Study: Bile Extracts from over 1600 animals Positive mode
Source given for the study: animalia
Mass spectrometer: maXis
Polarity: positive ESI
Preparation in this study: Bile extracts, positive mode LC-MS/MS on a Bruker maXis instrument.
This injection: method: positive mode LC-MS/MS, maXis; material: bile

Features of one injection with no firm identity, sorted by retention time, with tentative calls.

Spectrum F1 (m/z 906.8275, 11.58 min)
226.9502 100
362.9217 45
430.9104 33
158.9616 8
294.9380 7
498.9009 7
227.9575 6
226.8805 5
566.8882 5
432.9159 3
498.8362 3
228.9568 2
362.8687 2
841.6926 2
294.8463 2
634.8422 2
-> Reads as salt cluster ion (C13H13O26Na14+).

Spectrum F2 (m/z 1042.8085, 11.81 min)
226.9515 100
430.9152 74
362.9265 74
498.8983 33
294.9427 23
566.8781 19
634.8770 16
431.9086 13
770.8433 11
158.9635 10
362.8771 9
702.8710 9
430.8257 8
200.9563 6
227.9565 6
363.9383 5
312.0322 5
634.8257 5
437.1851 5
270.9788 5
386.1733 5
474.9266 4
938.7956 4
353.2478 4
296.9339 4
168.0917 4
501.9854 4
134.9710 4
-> Reads as salt cluster ion (C15H13O28F3Na15+).

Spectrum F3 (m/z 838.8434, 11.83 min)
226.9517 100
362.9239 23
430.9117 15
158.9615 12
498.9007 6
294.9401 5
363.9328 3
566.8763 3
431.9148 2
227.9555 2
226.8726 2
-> Reads as salt cluster ion (C12H8O20F6Na11+).

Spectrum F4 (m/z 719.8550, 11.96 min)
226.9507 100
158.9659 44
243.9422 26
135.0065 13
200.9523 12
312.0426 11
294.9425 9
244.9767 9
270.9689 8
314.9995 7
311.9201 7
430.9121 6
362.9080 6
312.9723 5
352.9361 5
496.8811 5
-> Reads as salt cluster ion (C9H9NO21Na11+). A better scan would help confirm this.

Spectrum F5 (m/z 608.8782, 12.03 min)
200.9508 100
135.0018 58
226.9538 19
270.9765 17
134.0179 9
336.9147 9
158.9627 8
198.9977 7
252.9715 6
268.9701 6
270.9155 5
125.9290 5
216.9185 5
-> Likely inorganic or metal-containing ion.

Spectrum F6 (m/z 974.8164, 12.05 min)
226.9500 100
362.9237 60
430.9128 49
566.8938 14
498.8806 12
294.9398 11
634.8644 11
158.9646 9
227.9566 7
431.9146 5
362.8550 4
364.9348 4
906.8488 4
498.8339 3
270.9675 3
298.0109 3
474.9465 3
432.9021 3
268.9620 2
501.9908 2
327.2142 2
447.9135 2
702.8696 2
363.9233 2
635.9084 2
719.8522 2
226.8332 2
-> Reads as salt cluster ion (C14H14O28Na15+).

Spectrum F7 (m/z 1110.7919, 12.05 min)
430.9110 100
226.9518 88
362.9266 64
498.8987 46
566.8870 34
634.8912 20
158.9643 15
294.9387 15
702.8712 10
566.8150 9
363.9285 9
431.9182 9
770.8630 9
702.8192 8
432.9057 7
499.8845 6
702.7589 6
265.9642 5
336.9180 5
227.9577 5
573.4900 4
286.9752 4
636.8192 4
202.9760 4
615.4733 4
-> Reads as salt cluster ion (C16H12O28F6Na15+).

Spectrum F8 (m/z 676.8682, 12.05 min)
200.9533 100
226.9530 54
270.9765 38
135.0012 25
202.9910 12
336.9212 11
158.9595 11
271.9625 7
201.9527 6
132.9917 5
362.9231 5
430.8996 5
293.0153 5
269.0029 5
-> Likely inorganic or metal-containing ion.

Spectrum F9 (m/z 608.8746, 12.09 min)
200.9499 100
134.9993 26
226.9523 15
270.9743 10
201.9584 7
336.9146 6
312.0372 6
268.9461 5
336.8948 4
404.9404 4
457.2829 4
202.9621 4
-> Likely inorganic or metal-containing ion.

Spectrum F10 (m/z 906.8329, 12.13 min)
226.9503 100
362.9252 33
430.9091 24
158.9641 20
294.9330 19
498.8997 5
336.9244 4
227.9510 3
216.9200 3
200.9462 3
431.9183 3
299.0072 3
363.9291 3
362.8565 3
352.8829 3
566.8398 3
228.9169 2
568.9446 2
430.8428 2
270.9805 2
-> Reads as salt cluster ion (C13H9O22F6Na12+). A better scan would help confirm this.

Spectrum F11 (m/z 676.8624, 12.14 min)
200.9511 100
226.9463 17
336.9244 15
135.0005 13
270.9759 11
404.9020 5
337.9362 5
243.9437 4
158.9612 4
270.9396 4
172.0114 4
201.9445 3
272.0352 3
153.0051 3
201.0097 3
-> Likely inorganic or metal-containing ion.

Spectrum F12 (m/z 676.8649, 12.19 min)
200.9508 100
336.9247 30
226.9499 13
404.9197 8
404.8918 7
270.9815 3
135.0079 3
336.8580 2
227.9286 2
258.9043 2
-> Likely inorganic or metal-containing ion.

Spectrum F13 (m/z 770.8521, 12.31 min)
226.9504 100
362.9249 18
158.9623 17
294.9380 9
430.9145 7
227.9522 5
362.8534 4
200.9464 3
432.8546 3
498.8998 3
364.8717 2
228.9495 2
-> Reads as salt cluster ion (C11H7O18F6Na10+). A better scan would help confirm this.

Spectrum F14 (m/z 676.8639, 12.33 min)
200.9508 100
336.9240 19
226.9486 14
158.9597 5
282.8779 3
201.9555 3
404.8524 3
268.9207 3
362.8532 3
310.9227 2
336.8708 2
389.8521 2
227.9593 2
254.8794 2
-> Likely inorganic or metal-containing ion.
